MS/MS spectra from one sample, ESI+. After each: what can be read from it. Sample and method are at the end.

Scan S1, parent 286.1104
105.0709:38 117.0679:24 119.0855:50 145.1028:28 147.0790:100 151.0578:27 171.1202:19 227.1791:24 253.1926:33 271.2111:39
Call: Ion C13H20NO4S+, likely [M+H]+ of C13H19NO4S; structure open. RT = 233 s

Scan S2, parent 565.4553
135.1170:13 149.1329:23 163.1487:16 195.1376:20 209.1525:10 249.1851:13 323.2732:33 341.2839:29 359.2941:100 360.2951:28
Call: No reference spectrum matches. Formula: undetermined. By mass alone: 163.1487 C12H19+, 149.1329 C11H17+, 135.1170 C10H15+. RT = 373 s

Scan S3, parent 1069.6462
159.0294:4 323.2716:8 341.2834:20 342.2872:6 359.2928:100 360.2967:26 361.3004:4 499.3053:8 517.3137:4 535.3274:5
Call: Best ion formula, uncertain: C58H98N2NaO10S2+. This ion alone may not settle the call. Confidence 0.63. RT = 325 s

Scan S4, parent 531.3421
115.0870:20 149.0751:28 193.1970:63[C14H25+] 217.1964:41[C16H25+] 235.2067:91[C16H27O+] 306.2409:69 313.2191:40 401.2816:100 513.3326:47[C26H51NaO6P+] 514.3381:25
Call: Best ion formula, uncertain: C26H53NaO7P+. This ion alone may not settle the call. Confidence 0.80. RT = 364 s

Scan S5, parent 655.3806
184.0763:3 191.1793:5[C14H23+] 199.0219:36[C6H8NaO6+] 200.0283:4 479.3482:100[C30H48NaO3+] 480.3543:32 481.3556:6 497.3521:5[C28H49O7+] 520.3662:4 655.3777:75[C36H56NaO9+ precursor]
Call: Ion C36H56NaO9+, likely [M+Na]+ of C36H56O9; structure open. Confidence 0.88. RT = 353 s

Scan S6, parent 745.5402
131.0871:13 145.1019:13[C11H13+] 173.1292:10 213.1657:9[C16H21+] 227.1800:9[C17H23+] 319.2344:10 337.2512:23[C24H33O+] 355.2624:100[C24H35O2+] 356.2636:26 359.2207:10[C22H31O4+]
Call: Best ion formula, uncertain: C48H73O6+. Confidence 0.52. RT = 330 s

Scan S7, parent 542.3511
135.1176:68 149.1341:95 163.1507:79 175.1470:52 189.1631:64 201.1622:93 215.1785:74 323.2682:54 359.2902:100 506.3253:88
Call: Best ion formula, uncertain: C29H52NO6S+. A better scan would help confirm this. RT = 322 s

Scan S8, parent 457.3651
109.0999:11 121.1009:13[C9H13+] 135.1139:13 161.1346:11 163.1476:30[C12H19+] 175.1510:13 177.1656:11 191.1797:100[C14H23+] 192.1826:12 203.1751:14
Call: [M+H]+ of C30H48O3; a weak lead is Oleanolic acid, CC1(C)CCC2(C(=O)O)CCC3(C)C(=CCC4C5(C)CCC(O)C(C)(C)C5CCC43C)C2C1 or something close to it. Class: Prenol lipids. Confidence 0.64. RT = 350 s.
Ranked candidates for C30H48O3 [M+H]+: Oleanolic acid, CC1(C)CCC2(C(=O)O)CCC3(C)C(=CCC4C5(C)CCC(O)C(C)(C)C5CCC43C)C2C1: 10%; Ursolic acid, CC1CCC2(C(=O)O)CCC3(C)C(=CCC4C5(C)CCC(O)C(C)(C)C5CCC43C)C2C1C: 10%; Katonic acid, CC1(C(=O)O)CCC2(C)CCC3(C)C(=CCC4C5(C)CCC(O)C(C)(C)C5CCC43C)C2C1: 7%; Ursolic acid (Malol), CC1CC(C(=O)O)C2CCC3(C)C(=CCC4C5(C)CCC(O)C(C)(C)C5CCC43C)C2C1C: 5%; Oleanolic Acid (Caryophyllin), CC1(C)CC(C(=O)O)C2CCC3(C)C(=CCC4C5(C)CCC(O)C(C)(C)C5CCC43C)C2C1: 5%; none of these: 63%

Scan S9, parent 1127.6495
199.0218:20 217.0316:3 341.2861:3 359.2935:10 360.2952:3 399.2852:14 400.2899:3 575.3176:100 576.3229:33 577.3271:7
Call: Composition C60H96NaO18+; not identified further. Much of the strong signal is not assigned to this ion. RT = 328 s

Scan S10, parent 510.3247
107.0890:20 126.0224:100[C2H8NO3S+] 133.1038:14[C7H17S+] 147.1181:18[C11H15+] 148.0054:14[C4H6NO3S+] 159.1187:17 173.1315:17[C13H17+] 215.1811:21[C16H23+] 229.1935:27 367.3014:24
Call: [M+H-H2O]+ of C28H49NO6S; a weak lead is Tauro-Obeticholic acid, CCC1C(O)C2C3CCC(C(C)CCC(=O)NCCS(=O)(=O)O)C3(C)CCC2C2(C)CCC(O)CC12 or something close to it. Confidence 0.64. RT = 296 s.
Ranked candidates for C28H49NO6S [M+H-H2O]+: Tauro-Obeticholic acid, CCC1C(O)C2C3CCC(C(C)CCC(=O)NCCS(=O)(=O)O)C3(C)CCC2C2(C)CCC(O)CC12: 10%; CC(CCCCC(=O)NCCS(=O)(=O)O)C1CCC2C3C(O)CC4CC(O)CCC4(C)C3CCC12C: 6%; none of these: 84%

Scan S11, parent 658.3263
126.0221:34[C2H8NO3S+] 149.1315:19[C11H17+] 175.1489:22[C13H19+] 201.1632:37[C15H21+] 208.0647:37[C7H14NO4S+] 215.1799:22[C16H23+] 321.2586:17[C24H33+] 339.2684:41[C24H35O+] 464.2826:100 465.2856:33
Call: Best ion formula, uncertain: C32H52NO11S+. Class: Steroids and steroid derivatives. Confidence 0.76. RT = 231 s

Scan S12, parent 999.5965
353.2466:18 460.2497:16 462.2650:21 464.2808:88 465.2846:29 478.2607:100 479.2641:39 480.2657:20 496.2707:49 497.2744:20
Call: Best ion formula, uncertain: C52H91N2O12S2+. Confidence 0.87. RT = 235 s

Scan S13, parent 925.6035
141.0189:16[C6H5O4+] 159.0291:7[C6H7O5+] 195.1366:7 323.2708:11 341.2818:20[C24H37O+] 355.2612:21[C24H35O2+] 356.2652:6 359.2928:100[C24H39O2+] 360.2968:24 373.2715:5[C24H37O3+]
Call: Best ion formula, uncertain: C54H85O12+. This ion alone may not settle the call. Confidence 0.65. RT = 330 s

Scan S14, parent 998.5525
126.0201:3 337.2505:12[C24H33O+] 462.2658:100 463.2693:31 464.2672:8 480.2767:31 481.2795:9 482.2750:4 498.2863:12 516.2914:4
Call: Best ion formula, uncertain: C48H88NO16S2+. This ion alone may not settle the call. Confidence 0.63. RT = 217 s

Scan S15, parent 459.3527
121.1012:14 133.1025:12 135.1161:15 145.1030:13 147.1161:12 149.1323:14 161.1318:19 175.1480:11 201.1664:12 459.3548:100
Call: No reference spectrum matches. Formula: undetermined. By mass alone: 133.1025 C10H13+, 121.1012 C9H13+. RT = 371 s

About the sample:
Source given for the study: animalia
MS platform: maXis
Preparation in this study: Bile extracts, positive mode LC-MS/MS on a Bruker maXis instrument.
Method: positive mode LC-MS/MS, maXis
Material: bile
Title: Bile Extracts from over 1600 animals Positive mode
